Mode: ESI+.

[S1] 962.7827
116.113:30 173.153:100[C10H21O2+] 231.198:62 266.087:28[C9H16NO8+] 272.154:28 277.179:28[C17H25O3+] 291.278:30 361.145:34 617.350:28 623.322:41 781.440:30 945.599:29 945.704:47 950.460:28
Assignment: Ion formula probably C54H108NO12+. Another ion of the same compound would help confirm this. Retention time: 8.1 min.

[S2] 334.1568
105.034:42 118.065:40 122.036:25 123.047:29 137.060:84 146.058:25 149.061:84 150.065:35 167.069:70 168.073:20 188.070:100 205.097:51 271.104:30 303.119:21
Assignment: Ion formula probably C15H25O8+. The selected precursor is its M+1 isotope peak. Retention time: 2.2 min.

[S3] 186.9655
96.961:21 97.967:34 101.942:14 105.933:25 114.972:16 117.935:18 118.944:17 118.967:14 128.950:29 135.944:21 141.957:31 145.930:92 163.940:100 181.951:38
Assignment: Reads as inorganic or metal-containing ion. Retention time: 0.8 min.

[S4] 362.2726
105.033:20[C7H5O+] 116.961:7 163.075:100[C10H11O2+] 164.079:17 183.076:7 233.194:12 242.054:7 251.198:12[C16H27O2+] 280.223:8[C17H30NO2+ (C5H6O lost)] 308.213:9 326.225:27 327.232:7[C22H31O2+ (H2O + NH3 lost)] 329.106:11 344.242:7
Assignment: Ion formula probably C22H36NO3+. Retention time: 3.1 min.

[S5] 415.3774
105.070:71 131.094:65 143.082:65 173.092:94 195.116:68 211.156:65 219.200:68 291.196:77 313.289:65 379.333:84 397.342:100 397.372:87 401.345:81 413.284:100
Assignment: Ion formula probably C25H51O4+. Retention time: 8.4 min.

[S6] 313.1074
103.001:9[C3H3O4+] 105.034:20[C7H5O+] 127.109:15 139.054:9[C11H7+] 149.059:100[C9H9O2+] 150.064:15 151.037:23[C8H7O3+] 175.098:10 177.083:9 211.078:10 237.093:13 279.136:13 280.144:13 311.182:18
Assignment: Ion formula probably C18H17O5+. Retention time: 3.2 min.

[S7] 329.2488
105.033:30[C7H5O+] 139.110:30[C9H15O+] 149.060:67[C9H9O2+] 155.105:32[C9H15O2+] 157.122:33[C9H17O2+] 195.138:17[C12H19O2+] 211.130:20 265.212:18[C17H29O2+ (C5H4 lost)] 275.200:24[C18H27O2+ (C4H6 lost)] 277.214:20[C18H29O2+ (C4H4 lost)] 291.195:17 293.210:100 311.220:28 312.231:20
Assignment: Ion formula probably C22H33O2+. A better scan would help confirm this. Retention time: 4.4 min.

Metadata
Organism: Homo sapiens
Instrument: maXis
Material: skin swab
Dataset: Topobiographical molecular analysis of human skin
